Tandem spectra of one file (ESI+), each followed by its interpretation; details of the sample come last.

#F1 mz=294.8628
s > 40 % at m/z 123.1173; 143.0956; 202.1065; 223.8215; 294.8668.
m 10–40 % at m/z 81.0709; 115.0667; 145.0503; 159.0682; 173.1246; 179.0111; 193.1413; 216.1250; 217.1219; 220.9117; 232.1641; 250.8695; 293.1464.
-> No formula scored well. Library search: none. Eluted at 124 s.

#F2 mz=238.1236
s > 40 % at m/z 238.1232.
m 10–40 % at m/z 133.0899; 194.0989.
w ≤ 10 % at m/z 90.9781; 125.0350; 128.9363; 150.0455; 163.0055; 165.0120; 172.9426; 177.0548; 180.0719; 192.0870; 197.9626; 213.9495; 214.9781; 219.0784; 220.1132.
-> Losses from the precursor: H2O to 220.1132. Best ion formula, uncertain: C16H16NO+. This scan alone may not settle the call. Eluted at 128 s.

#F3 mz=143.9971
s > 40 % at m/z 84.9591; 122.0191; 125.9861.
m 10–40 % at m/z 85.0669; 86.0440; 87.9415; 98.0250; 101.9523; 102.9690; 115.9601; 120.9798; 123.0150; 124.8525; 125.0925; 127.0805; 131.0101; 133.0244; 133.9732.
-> Losses from the precursor: H2O to 125.9861. No formula scored well. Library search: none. Eluted at 138 s.

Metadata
Source: Mus musculus
Mass spectrometer: maXis
Study: CalTech murine model autism study
Tags: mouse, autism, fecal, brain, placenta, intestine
